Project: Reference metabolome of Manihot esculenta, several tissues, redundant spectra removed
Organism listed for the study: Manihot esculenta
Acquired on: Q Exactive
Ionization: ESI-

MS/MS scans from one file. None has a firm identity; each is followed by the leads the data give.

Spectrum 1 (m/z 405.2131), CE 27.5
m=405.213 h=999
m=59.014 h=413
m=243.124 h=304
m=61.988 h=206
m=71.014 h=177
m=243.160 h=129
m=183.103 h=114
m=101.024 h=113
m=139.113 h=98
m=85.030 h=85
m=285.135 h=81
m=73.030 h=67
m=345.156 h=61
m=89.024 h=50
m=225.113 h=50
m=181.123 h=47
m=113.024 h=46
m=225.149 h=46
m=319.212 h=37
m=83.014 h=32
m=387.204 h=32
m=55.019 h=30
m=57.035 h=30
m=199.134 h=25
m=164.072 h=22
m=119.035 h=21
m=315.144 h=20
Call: Tentative composition C19H33O9-.
Annotated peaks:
  55.019 C3H3O-
  57.035 C3H5O-
  59.014 C2H3O2-
  71.014 C3H3O2-
  73.030 C3H5O2-
  83.014 C4H3O2-
  85.030 C4H5O2-
  89.024 C3H5O3-
  101.024 C4H5O3-
  113.024 C5H5O3-
  119.035 C4H7O4-
  139.113 C9H15O-
  181.123 C11H17O2-
  183.103 C10H15O3-
  199.134 C11H19O3-
  225.113 C12H17O4-
  225.149 C13H21O3-
  243.124 C12H19O5-
  243.160 C13H23O4-
  285.135 C14H21O6-
  315.144 C15H23O7-
  319.212 C16H31O6-
  345.156 C16H25O8-
  405.213 C19H33O9- precursor

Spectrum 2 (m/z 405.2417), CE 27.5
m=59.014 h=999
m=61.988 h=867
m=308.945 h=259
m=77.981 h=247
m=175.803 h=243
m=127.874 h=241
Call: Tentative formulas, best first: C19H37N2O5S-, score 0.15. Low-mass fragments fit 59.014 C2H3O2-.

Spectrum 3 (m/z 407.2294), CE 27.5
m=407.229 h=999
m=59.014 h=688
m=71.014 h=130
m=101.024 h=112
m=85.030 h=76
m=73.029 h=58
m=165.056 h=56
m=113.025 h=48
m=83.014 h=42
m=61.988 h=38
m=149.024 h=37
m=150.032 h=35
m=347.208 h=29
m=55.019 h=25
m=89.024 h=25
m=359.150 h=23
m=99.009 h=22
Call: Tentative composition C19H35O9-.
Annotated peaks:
  59.014 C2H3O2-
  71.014 C3H3O2-
  73.029 C3H5O2-
  83.014 C4H3O2-
  85.030 C4H5O2-
  101.024 C4H5O3-
  113.025 C5H5O3-
  149.024 C8H5O3-
  165.056 C9H9O3-
  407.229 C19H35O9- precursor

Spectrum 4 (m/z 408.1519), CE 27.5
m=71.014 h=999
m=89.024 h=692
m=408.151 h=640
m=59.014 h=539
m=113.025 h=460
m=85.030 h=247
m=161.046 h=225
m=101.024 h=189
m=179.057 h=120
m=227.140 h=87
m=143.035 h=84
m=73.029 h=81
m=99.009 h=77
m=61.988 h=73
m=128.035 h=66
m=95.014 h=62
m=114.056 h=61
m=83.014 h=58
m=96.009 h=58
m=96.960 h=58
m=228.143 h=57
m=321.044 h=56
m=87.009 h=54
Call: Likely formula C16H27NO11 ([M-H]-, ion C16H26NO11-). Class: Organooxygen compounds.
Annotated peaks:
  59.014 C2H3O2-
  71.014 C3H3O2-
  73.029 C3H5O2-
  83.014 C4H3O2-
  85.030 C4H5O2-
  87.009 C3H3O3-
  89.024 C3H5O3-
  95.014 C5H3O2-
  96.009 C4H2NO2-
  99.009 C4H3O3-
  101.024 C4H5O3-
  113.025 C5H5O3-
  114.056 C5H8NO2-
  128.035 C5H6NO3-
  143.035 C6H7O4-
  161.046 C6H9O5-
  179.057 C6H11O6-
  408.151 C16H26NO11- precursor

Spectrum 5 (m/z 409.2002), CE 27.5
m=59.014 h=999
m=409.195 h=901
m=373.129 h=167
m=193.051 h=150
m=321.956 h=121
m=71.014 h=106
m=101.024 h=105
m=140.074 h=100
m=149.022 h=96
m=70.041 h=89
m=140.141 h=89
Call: Low-mass fragments fit 101.024 C4H5O3-, 71.014 C3H3O2-, 70.041 C2H4N3-, 59.014 C2H3O2-.

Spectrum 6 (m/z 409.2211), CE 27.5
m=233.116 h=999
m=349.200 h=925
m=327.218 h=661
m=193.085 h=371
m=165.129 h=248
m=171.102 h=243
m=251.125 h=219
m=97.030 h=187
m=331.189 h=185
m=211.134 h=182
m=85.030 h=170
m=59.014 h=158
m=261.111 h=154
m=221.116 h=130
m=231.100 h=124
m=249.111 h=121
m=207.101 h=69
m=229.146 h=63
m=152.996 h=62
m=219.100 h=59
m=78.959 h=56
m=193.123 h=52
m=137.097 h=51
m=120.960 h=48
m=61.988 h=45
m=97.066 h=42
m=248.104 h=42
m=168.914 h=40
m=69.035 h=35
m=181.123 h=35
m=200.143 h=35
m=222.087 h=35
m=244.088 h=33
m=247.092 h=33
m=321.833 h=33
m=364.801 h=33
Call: Neutral losses: C2H4O2 to 349.200. Low-mass fragments fit 165.129 C11H17O-, 137.097 C9H13O-, 97.030 C5H5O2-, 85.030 C4H5O2-, 59.014 C2H3O2-.

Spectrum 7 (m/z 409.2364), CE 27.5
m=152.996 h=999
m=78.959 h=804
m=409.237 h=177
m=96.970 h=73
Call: Probably LPA 16:0, C19H39O7P, as [M-H]-.
Annotated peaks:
  78.959 O3P-
  96.970 H2O4P-
  152.996 C3H6O5P-
  409.237 C19H38O7P- precursor

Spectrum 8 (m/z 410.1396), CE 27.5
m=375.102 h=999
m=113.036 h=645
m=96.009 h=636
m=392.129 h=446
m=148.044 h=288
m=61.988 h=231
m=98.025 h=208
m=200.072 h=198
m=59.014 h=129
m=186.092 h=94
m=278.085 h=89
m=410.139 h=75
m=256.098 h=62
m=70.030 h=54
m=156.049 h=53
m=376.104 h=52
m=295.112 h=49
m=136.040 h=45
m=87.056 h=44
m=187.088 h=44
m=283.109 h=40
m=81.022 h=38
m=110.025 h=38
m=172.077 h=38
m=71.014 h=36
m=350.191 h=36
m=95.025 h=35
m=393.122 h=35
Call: Tentative composition C18H24N3O6S-.
Annotated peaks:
  59.014 C2H3O2-
  70.030 C3H4NO-
  87.056 C3H7N2O-
  96.009 C4H2NO2-
  98.025 C4H4NO2-
  113.036 C4H5N2O2-
  136.040 C7H6NO2-
  148.044 C5H10NO2S-
  156.049 C7H10NOS-
  186.092 C12H12NO-
  187.088 C11H11N2O-
  200.072 C12H10NO2-
  256.098 C15H14NO3-
  278.085 C14H16NO3S-
  283.109 C16H15N2O3-
  295.112 C14H19N2O3S-
  375.102 C18H19N2O5S-
  392.129 C18H22N3O5S-
  410.139 C18H24N3O6S- precursor

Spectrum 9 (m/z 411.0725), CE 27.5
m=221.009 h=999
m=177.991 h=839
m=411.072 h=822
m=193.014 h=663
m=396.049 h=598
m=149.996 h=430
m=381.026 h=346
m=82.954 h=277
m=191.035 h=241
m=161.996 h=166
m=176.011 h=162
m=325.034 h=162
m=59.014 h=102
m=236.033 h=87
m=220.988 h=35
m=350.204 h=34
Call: [M-H]- of C21H16O9; a weak lead is COc1cc2ccc(=O)oc2cc1Oc1c(OC)cc2cc(O)c(=O)oc2c1OC or something close to it.
Structure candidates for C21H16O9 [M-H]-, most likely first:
  COc1cc2ccc(=O)oc2cc1Oc1c(OC)cc2cc(O)c(=O)oc2c1OC: 33%
  COc1ccc2oc(=O)c(Oc3cc4cc(OC)c(O)c(OC)c4oc3=O)cc2c1: 29%
  something else: 38%
Annotated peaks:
  59.014 C2H3O2-
  191.035 C10H7O4-
  193.014 C9H5O5-
  325.034 C17H9O7-
  396.049 C20H12O9-•
  411.072 C21H15O9- precursor

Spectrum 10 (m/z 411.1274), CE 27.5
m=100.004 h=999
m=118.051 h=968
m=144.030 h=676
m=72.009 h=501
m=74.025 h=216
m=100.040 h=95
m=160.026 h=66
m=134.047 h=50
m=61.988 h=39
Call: [M-H]- of C15H20N6O8, probably N6-Threonylcarbamoyladenosine, CC(O)C(NC(=O)Nc1ncnc2c1ncn2C1OC(CO)C(O)C1O)C(=O)O. Class: Purine nucleosides.
Structure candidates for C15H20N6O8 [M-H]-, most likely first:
  N6-Threonylcarbamoyladenosine, CC(O)C(NC(=O)Nc1ncnc2c1ncn2C1OC(CO)C(O)C1O)C(=O)O: 86%
  something else: 14%
Annotated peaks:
  72.009 C2H2NO2-
  74.025 C2H4NO2- glycinate
  100.004 C3H2NO3-
  100.040 C4H6NO2-
  118.051 C4H8NO3- (*NC(C(=O)O)C(C)O)
  134.047 C5H4N5- deprotonated adenine
  144.030 C5H6NO4- (*C(=O)NC(C(=O)O)C(C)O)

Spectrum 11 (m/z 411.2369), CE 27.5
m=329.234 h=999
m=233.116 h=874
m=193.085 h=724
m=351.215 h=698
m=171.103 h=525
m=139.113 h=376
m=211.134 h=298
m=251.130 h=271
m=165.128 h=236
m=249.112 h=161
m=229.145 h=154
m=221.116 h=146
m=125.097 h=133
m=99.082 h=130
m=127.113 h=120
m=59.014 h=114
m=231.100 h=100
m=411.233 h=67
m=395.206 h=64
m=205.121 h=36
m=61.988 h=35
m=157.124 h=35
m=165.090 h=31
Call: Neutral losses: C2H4O2 to 351.215. Low-mass fragments fit 171.103 C9H15O3-, 165.128 C11H17O-, 139.113 C9H15O-, 127.113 C8H15O-, 125.097 C8H13O-, 99.082 C6H11O-, 59.014 C2H3O2-.

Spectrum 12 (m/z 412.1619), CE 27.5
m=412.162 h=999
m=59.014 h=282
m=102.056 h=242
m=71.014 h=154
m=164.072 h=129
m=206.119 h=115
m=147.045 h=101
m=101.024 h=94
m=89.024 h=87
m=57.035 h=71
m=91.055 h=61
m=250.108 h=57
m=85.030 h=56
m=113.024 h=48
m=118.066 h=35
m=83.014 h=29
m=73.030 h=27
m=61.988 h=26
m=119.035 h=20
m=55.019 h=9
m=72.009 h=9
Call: Tentative composition C19H26NO9-.
Annotated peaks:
  57.035 C3H5O-
  59.014 C2H3O2-
  71.014 C3H3O2-
  73.030 C3H5O2-
  83.014 C4H3O2-
  85.030 C4H5O2-
  89.024 C3H5O3-
  91.055 C7H7-
  101.024 C4H5O3-
  102.056 C4H8NO2-
  113.024 C5H5O3-
  118.066 C8H8N-
  119.035 C4H7O4-
  147.045 C9H7O2-
  164.072 C9H10NO2-
  206.119 C12H16NO2-
  250.108 C13H16NO4-
  412.162 C19H26NO9- precursor

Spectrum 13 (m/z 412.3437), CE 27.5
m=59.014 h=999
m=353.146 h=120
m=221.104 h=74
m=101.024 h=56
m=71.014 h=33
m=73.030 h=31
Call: Tentative formulas, best first: C24H46NO4-, score 0.68. The first would be C24H47NO4 as [M-H]-. Under C24H46NO4-: assigned ions: 101.024 C4H5O3-, 59.014 C2H3O2-.

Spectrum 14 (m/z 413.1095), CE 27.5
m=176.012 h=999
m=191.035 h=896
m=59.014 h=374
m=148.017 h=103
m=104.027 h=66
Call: Likely Scopolin, COc1cc2ccc(=O)oc2cc1OC1OC(CO)C(O)C(O)C1O or a close isomer (C16H18O9, [M+CH3COO]-). Class: Coumarins and derivatives.
Structure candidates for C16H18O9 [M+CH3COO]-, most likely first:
  Scopolin, COc1cc2ccc(=O)oc2cc1OC1OC(CO)C(O)C(O)C1O: 36%
  Magnolioside, COc1cc2oc(=O)ccc2cc1OC1OC(CO)C(O)C(O)C1O: 7%
  something else: 57%
Annotated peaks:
  59.014 C2H3O2-
  191.035 C10H7O4-

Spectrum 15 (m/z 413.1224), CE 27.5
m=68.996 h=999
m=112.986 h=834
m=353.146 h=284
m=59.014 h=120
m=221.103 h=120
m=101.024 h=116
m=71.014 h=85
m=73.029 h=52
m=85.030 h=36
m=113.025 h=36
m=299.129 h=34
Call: Low-mass fragments fit 101.024 C4H5O3-, 73.029 C3H5O2-, 71.014 C3H3O2-, 59.014 C2H3O2-.
